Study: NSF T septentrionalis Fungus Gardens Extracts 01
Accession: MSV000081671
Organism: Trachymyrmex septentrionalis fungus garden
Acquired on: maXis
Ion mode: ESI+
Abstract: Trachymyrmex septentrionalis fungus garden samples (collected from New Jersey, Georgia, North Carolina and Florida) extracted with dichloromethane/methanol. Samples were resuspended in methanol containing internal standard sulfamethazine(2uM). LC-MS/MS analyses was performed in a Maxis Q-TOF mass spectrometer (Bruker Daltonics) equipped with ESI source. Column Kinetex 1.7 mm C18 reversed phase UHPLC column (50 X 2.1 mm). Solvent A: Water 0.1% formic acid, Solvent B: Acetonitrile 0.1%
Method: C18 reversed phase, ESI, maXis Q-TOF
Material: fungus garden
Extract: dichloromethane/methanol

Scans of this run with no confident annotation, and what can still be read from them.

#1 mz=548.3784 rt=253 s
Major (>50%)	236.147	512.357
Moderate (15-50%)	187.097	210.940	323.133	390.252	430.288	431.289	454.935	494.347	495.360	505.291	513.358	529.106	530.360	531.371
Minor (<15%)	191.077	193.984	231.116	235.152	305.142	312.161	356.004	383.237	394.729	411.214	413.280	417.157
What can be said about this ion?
Tentative composition C28H54NO9+.

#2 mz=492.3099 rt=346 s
Major (>50%)	184.073 [C5H15NO4P+]
Minor (<15%)	179.041	184.118	221.182	240.228	241.037	258.108	267.101	272.193	275.048	278.926	281.154	285.099	295.112	305.126	325.089	331.062	339.225	362.156	371.023	382.343	415.229	425.340	443.213	451.083	468.834	475.291	492.303 [C24H47NO7P+ precursor]
Best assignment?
A weak lead: LPC 16:2, C24H46NO7P, [M+H]+. This scan alone may not settle the call.

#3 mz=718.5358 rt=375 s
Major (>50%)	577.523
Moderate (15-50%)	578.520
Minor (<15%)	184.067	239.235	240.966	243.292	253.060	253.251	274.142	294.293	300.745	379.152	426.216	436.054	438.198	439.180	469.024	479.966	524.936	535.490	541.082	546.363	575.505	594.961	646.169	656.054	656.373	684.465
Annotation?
The ion is C39H77NO8P+.

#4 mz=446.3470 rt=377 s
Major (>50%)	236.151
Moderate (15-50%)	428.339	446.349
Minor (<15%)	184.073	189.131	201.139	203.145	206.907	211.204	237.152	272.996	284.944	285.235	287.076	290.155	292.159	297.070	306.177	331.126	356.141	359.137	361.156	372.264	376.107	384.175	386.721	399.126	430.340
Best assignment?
Unknown.

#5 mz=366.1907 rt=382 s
Major (>50%)	234.112 [C13H16NO3+ loss of C6H12O3]	242.101 [C11H16NO5+ loss of C8H12O]
Moderate (15-50%)	198.116	224.090	234.080	235.115	252.088 [C12H14NO5+ loss of C7H14O]	284.294
Minor (<15%)	172.115	190.086 [C11H12NO2+ loss of C8H16O4]	203.068	206.085	232.134 [C14H18NO2+ loss of C5H10O4]	235.082	243.104	244.117 [C11H18NO5+ loss of C8H10O]	245.116 [C15H17O3+ loss of C4H11NO3]	250.041	250.148	270.093	270.961	286.082	296.038	299.097	304.219	306.168	331.185	348.180 [C19H26NO5+ loss of H2O]
Annotation?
C19H28NO6+; most likely C19H27NO6 as [M+H]+. No structure assigned.
Ranked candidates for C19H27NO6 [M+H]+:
  Harzianic acid, CCCC=CC=CC(O)=C1C(=O)C(CC(O)(C(=O)O)C(C)C)N(C)C1=O, p=0.15
  none of these, p=0.85

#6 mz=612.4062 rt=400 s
Major (>50%)	296.197 [C15H26N3O3+]	610.370
Moderate (15-50%)	211.143 [C11H19N2O2+]	297.197 [C19H25N2O+]	310.209 [C11H28N5O5+]	311.230 [C15H29N5O2+•]	324.226	381.247	610.866
Minor (<15%)	242.130	244.157	251.109 [C6H15N6O5+]	261.102 [C17H13N2O+]	278.232 [C14H32NO4+]	307.972	332.756	384.161 [C14H22N7O6+]	395.207 [C21H31O7+]	396.268	399.281 [C16H39N4O7+]	407.096	446.266	486.973	510.965	550.981	565.960	603.777	609.367
Best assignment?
Tentative composition C29H54N7O7+. This scan alone may not settle the call.

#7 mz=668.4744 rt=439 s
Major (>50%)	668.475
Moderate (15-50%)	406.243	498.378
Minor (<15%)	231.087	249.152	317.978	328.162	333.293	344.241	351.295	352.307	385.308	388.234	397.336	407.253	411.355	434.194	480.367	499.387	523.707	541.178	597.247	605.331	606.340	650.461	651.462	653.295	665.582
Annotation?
Unassigned.

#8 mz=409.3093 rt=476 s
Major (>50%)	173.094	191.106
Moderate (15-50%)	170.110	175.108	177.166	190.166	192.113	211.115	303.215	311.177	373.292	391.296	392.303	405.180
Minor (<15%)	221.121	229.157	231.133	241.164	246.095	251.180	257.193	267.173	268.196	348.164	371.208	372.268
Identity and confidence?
Tentative composition C28H41O2+. Some main peaks are unassigned, so the spectrum may be mixed.

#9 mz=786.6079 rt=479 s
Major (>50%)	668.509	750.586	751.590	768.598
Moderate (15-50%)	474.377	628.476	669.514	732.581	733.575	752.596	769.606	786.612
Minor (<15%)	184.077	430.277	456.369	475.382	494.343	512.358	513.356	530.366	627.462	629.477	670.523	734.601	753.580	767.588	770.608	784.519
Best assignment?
Neutral losses: H2O to 768.598, 2 H2O to 750.586.

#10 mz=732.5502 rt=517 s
Major (>50%)	589.516 [C38H69O4+ loss of C2H10NO4P]	591.535 [C38H71O4+ loss of C2H8NO4P]
Moderate (15-50%)	563.506 [C39H65NO+•]	590.523	592.534
Minor (<15%)	183.174 [C12H23O+]	184.070	265.250	266.264	318.113	341.254	380.244 [C21H34NO5+]	428.270	433.260	451.325	532.288	549.475	559.495	577.516 [C37H69O4+ loss of C3H10NO4P]	590.341	593.542	594.558	603.380	666.496 [C39H71O6P+•]	667.487	671.460	685.332	732.545 [C40H79NO8P+ precursor]
What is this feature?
Tentative composition C40H79NO8P+. Likely class: Glycerophospholipids.

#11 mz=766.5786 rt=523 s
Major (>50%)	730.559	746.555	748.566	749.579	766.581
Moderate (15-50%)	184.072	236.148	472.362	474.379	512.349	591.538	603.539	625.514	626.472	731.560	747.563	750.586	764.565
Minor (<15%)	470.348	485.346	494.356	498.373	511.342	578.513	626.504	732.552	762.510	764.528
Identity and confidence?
Neutral losses: H2O to 748.566, 2 H2O to 730.559.

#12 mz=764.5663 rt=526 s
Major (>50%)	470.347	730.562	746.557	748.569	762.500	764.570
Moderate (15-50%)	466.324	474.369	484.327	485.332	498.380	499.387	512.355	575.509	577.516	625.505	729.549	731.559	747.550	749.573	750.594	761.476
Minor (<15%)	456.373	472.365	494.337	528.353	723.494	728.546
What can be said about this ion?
Neutral losses: H2O to 746.557, 2 H2O to 728.546.

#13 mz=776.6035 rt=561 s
Major (>50%)	758.593 [C46H80NO7+ loss of H2O]	759.597 [C46H81NO7+•]
Moderate (15-50%)	184.073 [C9H12O4+•]	496.362 [C28H50NO6+]
Minor (<15%)	478.348	480.369	497.368	498.376 [C28H52NO6+]	499.381	631.564	632.566	760.603	774.580
What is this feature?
Tentative composition C46H82NO8+. This scan alone may not settle the call.

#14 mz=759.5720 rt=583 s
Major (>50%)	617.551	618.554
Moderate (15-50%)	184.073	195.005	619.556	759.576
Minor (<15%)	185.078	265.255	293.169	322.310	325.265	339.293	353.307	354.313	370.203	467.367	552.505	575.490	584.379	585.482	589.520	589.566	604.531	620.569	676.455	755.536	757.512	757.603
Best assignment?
Tentative composition C42H81NO8P+. Likely class: Glycerophospholipids. What was isolated is the M+1 isotope of that ion.

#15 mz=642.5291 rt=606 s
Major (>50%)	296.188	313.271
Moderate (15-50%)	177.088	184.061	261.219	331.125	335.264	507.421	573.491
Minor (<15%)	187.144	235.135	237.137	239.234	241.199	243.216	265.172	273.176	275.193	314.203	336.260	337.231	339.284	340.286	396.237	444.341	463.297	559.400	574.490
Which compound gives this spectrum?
Tentative composition C37H72NO7+. The call may need more than this one scan.

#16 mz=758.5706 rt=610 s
Major (>50%)	276.269 [C19H34N+]	617.549 [C40H73O4+ loss of C2H8NO4P]
Moderate (15-50%)	195.003	293.066	295.084	558.520	618.549	621.484
Minor (<15%)	184.074 [C5H15NO4P+]	259.240	267.086	277.063 [C14H14O4P+]	294.282	295.286	300.287	369.152	396.351	563.513 [C33H72O4P+ loss of C9H9NO4]	577.546	591.380	599.513	613.509	613.550	614.522	619.560	755.594	756.521	756.584
Identity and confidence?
Tentative composition C42H81NO8P+. Likely class: Glycerophospholipids.

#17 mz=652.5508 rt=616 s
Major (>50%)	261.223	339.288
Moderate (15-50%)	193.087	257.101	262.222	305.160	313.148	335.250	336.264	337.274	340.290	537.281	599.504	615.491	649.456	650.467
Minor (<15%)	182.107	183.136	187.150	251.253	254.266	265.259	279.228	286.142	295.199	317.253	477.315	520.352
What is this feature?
Tentative composition C39H74NO6+.

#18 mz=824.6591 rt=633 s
Major (>50%)	227.128 [C12H19O4+]	483.366	509.383	577.518
Moderate (15-50%)	293.214 [C21H27N+•]	305.151	345.217	346.216	388.244	491.375	493.385 [C28H54NaO5+]	510.387	578.521	747.609 [C44H84NaO7+ loss of C2H7NO2]
Minor (<15%)	228.125	313.272	321.064	339.285 [C19H40NaO3+]	477.311	484.369	523.365	537.356	540.295	565.292	748.622 [C46H84O7+•]	749.615	761.617	822.624
Annotation?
Tentative composition C46H91NNaO9+. This ion alone may not settle the call.

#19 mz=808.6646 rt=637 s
Major (>50%)	509.385 [C30H53O6+]
Moderate (15-50%)	227.126	265.251 [C18H33O+]	491.372 [C30H51O5+]	492.375	510.387	603.534 [C39H71O4+]	604.528 [C38H70NO4+]	774.617
Minor (<15%)	209.152	228.132	266.251	339.286	374.289 [C20H40NO5+]	475.365	494.345 [C28H48NO6+]	498.509	507.372	511.393	513.414 [C30H57O6+]	537.374	549.475	605.545	773.622	775.614	806.528	806.564	807.069
What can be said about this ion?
Tentative composition C48H90NO8+.
